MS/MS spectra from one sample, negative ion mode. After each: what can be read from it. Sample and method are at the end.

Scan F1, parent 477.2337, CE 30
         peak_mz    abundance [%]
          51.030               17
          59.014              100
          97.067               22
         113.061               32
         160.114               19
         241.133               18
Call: Tentative composition C22H37O11-. The spectrum may be mixed. Elutes at 6.5 min.
Fragment ions: 113.061 = C6H9O2- | 97.067 = C6H9O- | 59.014 = C2H3O2-

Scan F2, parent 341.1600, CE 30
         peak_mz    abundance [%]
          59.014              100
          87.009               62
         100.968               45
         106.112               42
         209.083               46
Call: Tentative composition C17H25O7-. The spectrum may be mixed. Elutes at 6.6 min.
Fragment ions: 209.083 = C11H13O4- | 87.009 = C3H3O3- | 59.014 = C2H3O2-

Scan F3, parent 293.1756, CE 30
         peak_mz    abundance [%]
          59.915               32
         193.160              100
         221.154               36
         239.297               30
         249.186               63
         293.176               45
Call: C17H25O4-; most likely C17H26O4 as [M-H]-. No structure assigned. Elutes at 6.5 min.
Fragment ions: 293.176 = precursor | 249.186 = C16H25O2- | 221.154 = C14H21O2- | 193.160 = C13H21O-

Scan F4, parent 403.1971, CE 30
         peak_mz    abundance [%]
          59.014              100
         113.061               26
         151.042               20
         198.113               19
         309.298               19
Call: Tentative composition C19H31O9-. The spectrum may be mixed. Elutes at 6.6 min.
Fragment ions: 113.061 = C6H9O2- | 59.014 = C2H3O2-

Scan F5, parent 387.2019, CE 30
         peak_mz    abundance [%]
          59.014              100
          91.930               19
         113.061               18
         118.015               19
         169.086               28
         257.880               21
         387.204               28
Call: Tentative composition C19H31O8-. The spectrum may be mixed. Elutes at 6.5 min.
Fragment ions: 387.204 = precursor | 169.086 = C9H13O3- | 113.061 = C6H9O2- | 59.014 = C2H3O2-

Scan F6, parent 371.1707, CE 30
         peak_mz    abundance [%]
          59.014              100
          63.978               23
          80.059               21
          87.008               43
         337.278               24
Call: Tentative composition C18H27O8-. The spectrum may be mixed. Elutes at 6.5 min.
Fragment ions: 87.008 = C3H3O3- | 59.014 = C2H3O2-

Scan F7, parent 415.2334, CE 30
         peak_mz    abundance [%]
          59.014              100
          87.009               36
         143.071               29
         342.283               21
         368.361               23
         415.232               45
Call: Tentative composition C21H35O8-. The spectrum may be mixed. Elutes at 6.6 min.
Fragment ions: 415.232 = precursor | 143.071 = C7H11O3- | 87.009 = C3H3O3- | 59.014 = C2H3O2-

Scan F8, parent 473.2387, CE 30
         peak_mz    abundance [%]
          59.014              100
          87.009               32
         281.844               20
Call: Tentative composition C23H37O10-. This ion alone may not settle the call. The spectrum may be mixed. Elutes at 6.6 min.
Fragment ions: 87.009 = C3H3O3- | 59.014 = C2H3O2-

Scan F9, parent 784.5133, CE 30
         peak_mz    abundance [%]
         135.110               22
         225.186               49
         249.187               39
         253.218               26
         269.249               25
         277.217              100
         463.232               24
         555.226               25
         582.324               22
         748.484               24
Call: Tentative composition C42H75NO10P-. Likely class: Glycerophospholipids. Elutes at 6.6 min.
Fragment ions: 277.217 = C18H29O2- | 269.249 = C17H33O2- | 225.186 = C14H25O2-

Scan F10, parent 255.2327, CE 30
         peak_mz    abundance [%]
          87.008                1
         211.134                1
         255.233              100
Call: Tentative composition C16H31O2-. This scan alone may not settle the call. Elutes at 6.6 min.

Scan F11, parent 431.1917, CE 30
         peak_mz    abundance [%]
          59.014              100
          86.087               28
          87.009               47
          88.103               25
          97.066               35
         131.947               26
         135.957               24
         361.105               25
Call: The ion is C20H31O10-. This scan alone may not settle the call. The spectrum may be mixed. Elutes at 6.6 min.
Fragment ions: 97.066 = C6H9O- | 87.009 = C3H3O3- | 59.014 = C2H3O2-

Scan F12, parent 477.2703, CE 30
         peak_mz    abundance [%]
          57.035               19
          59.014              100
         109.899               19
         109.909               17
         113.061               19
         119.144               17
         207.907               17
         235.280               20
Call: Tentative composition C23H41O10-. This scan alone may not settle the call. The spectrum may be mixed. Elutes at 6.6 min.
Fragment ions: 113.061 = C6H9O2- | 59.014 = C2H3O2- | 57.035 = C3H5O-

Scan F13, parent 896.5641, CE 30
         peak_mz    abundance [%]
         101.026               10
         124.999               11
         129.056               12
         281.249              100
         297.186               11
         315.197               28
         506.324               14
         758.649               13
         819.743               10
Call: Tentative composition C46H84NNaO12P-. This ion alone may not settle the call. Elutes at 6.6 min.
Fragment ions: 315.197 = C20H27O3- | 297.186 = C20H25O2- | 281.249 = C18H33O2- | 129.056 = C6H9O3-

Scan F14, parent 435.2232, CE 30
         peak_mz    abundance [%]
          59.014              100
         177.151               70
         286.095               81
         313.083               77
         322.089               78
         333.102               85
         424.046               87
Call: Tentative composition C20H35O10-. This scan alone may not settle the call. Some main peaks are unassigned, so the spectrum may be mixed. Elutes at 6.6 min.

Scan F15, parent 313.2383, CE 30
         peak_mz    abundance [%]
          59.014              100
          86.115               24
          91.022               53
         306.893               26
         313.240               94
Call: The ion is C18H33O4-. The spectrum may be mixed. Elutes at 6.6 min.

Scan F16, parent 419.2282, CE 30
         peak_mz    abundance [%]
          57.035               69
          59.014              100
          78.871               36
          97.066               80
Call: Tentative composition C20H35O9-. Elutes at 6.6 min.
Fragment ions: 97.066 = C6H9O- | 59.014 = C2H3O2- | 57.035 = C3H5O-

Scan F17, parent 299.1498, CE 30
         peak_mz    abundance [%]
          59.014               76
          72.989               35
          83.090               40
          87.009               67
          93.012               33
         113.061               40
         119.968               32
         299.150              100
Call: The ion is C15H23O6-. This scan alone may not settle the call. The spectrum may be mixed. Elutes at 6.6 min.
Fragment ions: 299.150 = precursor | 113.061 = C6H9O2- | 87.009 = C3H3O3- | 59.014 = C2H3O2-

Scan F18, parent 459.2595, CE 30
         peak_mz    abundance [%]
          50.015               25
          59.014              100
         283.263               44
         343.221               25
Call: Tentative composition C23H39O9-. The spectrum may be mixed. Elutes at 6.6 min.
Fragment ions: 59.014 = C2H3O2-

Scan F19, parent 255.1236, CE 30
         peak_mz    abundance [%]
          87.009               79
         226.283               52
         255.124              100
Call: The ion is C13H19O5-. This scan alone may not settle the call. The spectrum may be mixed. Elutes at 6.6 min.
Fragment ions: 255.124 = precursor | 87.009 = C3H3O3-

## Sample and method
Source: Caenorhabditis elegans
Acquired on: Thermo Orbitrap ID-X Tribrid
Preparation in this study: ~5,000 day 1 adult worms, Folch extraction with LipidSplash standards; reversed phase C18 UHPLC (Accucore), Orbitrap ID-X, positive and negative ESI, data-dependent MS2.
Sample: time: day 1 adult; method: negative mode lipidomics, C18; genotype: wild type; material: whole worms (day 1 adults); medium: NGM plates with OP50, 51 mM NaCl
Project: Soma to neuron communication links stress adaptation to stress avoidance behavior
